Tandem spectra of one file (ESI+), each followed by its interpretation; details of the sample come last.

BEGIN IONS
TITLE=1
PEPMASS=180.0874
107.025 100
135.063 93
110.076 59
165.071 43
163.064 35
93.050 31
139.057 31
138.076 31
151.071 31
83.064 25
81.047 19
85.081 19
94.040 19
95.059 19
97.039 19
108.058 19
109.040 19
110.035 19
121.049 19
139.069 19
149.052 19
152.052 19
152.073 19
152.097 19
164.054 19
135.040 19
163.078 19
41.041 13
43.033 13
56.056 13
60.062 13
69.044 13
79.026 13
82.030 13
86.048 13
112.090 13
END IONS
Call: Tentative composition C7H10N5O+. A better scan would help confirm this. Much of the strong signal is not assigned to this ion. RT = 8.1 min

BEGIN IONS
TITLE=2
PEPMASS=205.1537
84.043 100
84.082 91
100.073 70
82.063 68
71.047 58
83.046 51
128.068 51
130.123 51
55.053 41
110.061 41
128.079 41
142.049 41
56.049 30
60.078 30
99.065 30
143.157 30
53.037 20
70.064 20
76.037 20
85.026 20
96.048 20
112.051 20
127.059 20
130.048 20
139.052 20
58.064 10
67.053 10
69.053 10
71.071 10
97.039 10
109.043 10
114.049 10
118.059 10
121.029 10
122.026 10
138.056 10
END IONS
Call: Composition C9H21N2O3+; not identified further. A better scan would help confirm this. Much of the strong signal is not assigned to this ion. RT = 8.1 min

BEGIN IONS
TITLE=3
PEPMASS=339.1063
72.080 100 C4H10N+
170.060 45
84.046 20 C4H6NO+
212.056 17
194.051 15
240.054 12 C7H16NO4P2+
222.049 8
184.076 7
105.107 6
130.059 6
166.051 6 C8H8NO3+
180.024 6
102.051 4
156.027 4
258.054 4
276.087 4
END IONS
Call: [2M+H]+ of C4H12NO4P; best candidate, uncertain: Demanyl phosphate, CN(C)CCOP(=O)(O)O. This ion alone may not settle the call. Confidence 0.69. RT = 8.1 min

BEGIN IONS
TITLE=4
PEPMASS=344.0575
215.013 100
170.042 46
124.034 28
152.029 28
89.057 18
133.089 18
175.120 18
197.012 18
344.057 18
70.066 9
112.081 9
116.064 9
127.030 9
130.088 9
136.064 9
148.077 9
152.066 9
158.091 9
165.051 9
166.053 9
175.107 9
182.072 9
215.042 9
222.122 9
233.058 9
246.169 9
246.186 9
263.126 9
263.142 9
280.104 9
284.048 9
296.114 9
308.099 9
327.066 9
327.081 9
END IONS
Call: Composition C11H15NNaO10+; not identified further. This ion alone may not settle the call. RT = 8.1 min

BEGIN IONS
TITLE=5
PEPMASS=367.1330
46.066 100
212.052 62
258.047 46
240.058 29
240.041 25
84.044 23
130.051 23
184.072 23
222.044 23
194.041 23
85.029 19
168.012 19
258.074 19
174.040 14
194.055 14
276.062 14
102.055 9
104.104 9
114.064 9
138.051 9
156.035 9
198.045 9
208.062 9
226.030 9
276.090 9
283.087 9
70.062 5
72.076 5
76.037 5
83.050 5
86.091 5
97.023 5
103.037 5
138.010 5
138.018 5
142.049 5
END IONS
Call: Fragments with one fitting formula: 102.055 C4H8NO2+, 85.029 C4H5O2+, 84.044 C4H6NO+, 46.066 C2H8N+. No confident formula. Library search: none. RT = 8.1 min

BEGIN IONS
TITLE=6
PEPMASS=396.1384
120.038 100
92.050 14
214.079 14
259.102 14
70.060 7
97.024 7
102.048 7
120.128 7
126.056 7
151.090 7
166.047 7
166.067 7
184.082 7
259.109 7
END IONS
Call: Tentative composition C15H23N3NaO8+. This ion alone may not settle the call. RT = 8.1 min

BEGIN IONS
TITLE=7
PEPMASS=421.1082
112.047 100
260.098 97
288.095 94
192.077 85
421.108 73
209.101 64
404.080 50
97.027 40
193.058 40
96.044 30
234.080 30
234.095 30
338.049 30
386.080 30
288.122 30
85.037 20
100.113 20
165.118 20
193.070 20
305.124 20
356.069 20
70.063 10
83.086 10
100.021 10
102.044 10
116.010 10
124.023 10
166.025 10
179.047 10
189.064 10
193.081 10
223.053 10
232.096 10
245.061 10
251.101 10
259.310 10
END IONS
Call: Neutral losses: NH3 to 404.080. Fragments with one fitting formula: 100.113 C6H14N+, 83.086 C6H11+. No confident formula. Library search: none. RT = 8.1 min

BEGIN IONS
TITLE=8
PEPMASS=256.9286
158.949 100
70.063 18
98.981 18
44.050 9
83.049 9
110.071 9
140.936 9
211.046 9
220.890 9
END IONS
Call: Likely inorganic or metal-containing ion. Confidence 0.80. The spectrum may be mixed. RT = 8.1 min

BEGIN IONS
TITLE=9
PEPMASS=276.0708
84.082 100 C5H10N+
84.045 27 C4H6NO+
130.084 22
130.049 12 C5H8NO3+
84.039 7
147.116 7
56.051 4 C3H6N+
82.064 4 C5H8N+
85.027 4 C4H5O2+
86.092 4
102.054 4 C4H8NO2+
129.102 4
167.117 4
178.959 4
END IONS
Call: Tentative composition C10H14NO8+. This ion alone may not settle the call. Confidence 0.75. The spectrum may be mixed. RT = 8.1 min

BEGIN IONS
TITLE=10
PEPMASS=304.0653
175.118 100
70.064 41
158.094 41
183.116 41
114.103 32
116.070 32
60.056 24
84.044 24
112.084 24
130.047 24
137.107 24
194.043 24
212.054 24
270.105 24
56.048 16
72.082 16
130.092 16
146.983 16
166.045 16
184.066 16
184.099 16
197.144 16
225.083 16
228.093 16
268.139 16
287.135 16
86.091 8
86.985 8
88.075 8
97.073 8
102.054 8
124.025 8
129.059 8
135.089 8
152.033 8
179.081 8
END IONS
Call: Composition C11H14NO9+; not identified further. This ion alone may not settle the call. Much of the strong signal is not assigned to this ion. RT = 8.1 min

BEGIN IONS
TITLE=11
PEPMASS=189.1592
84.082 100 C5H10N+
60.078 10
144.113 6
56.048 5
67.050 5
70.066 5 C4H8N+
85.061 5
130.084 5
41.038 3
72.078 3
107.060 3
144.142 3
END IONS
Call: Composition C9H21N2O2+; not identified further. A better scan would help confirm this. Confidence 0.98. RT = 8.1 min

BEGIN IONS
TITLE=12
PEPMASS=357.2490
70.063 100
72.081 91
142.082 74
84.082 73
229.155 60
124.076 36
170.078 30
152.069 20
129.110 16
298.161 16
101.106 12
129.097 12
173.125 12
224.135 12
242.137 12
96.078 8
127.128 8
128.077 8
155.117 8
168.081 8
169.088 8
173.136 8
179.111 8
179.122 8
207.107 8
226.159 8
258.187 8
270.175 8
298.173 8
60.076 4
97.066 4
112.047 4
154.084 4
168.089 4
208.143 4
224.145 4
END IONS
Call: Fragments with one fitting formula: 101.106 C5H13N2+, 84.082 C5H10N+, 72.081 C4H10N+. No confident formula. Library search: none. RT = 8.1 min

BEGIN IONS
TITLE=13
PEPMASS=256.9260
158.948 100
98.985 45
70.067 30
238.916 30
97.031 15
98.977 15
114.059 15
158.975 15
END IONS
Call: Likely inorganic or metal-containing ion. Confidence 0.80. RT = 8.1 min

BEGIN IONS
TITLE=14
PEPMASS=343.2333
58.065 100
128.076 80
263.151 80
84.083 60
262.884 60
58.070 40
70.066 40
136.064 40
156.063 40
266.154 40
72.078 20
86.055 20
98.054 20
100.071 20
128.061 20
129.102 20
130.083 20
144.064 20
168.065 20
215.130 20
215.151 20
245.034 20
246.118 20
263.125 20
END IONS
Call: Fragments with one fitting formula: 70.066 C4H8N+, 58.065 C3H8N+. No confident formula. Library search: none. The spectrum may be mixed. RT = 8.1 min

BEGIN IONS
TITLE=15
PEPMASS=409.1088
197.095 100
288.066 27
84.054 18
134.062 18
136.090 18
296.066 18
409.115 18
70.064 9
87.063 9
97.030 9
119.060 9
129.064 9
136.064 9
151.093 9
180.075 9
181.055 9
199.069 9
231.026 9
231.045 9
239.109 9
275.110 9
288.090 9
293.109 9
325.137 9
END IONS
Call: Fragments with one fitting formula: 97.030 C5H5O2+, 84.054 C3H6N3+, 70.064 C4H8N+. No confident formula. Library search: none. RT = 8.1 min

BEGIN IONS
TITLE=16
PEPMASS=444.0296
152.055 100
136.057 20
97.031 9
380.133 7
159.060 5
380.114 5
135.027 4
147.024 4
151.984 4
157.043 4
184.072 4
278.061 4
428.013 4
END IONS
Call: [M+H]+ of C10H15N5O11P2; best candidate, uncertain: Guanosine diphosphate, Nc1nc(=O)c2ncn(C3OC(COP(=O)(O)OP(=O)(O)O)C(O)C3O)c2[nH]1. Likely class: Purine nucleotides. Confidence 0.69. RT = 8.1 min.
Possible structures for C10H15N5O11P2 [M+H]+ (probability): Guanosine diphosphate, Nc1nc(=O)c2ncn(C3OC(COP(=O)(O)OP(=O)(O)O)C(O)C3O)c2[nH]1, p=0.69 | not listed, p=0.31

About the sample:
Sample origin: Homo sapiens
Mass spectrometer: ABI Sciex 6600 TripleTOF
Material: Cultured cells
Strain: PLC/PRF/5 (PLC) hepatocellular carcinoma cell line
Genotype: wild type
This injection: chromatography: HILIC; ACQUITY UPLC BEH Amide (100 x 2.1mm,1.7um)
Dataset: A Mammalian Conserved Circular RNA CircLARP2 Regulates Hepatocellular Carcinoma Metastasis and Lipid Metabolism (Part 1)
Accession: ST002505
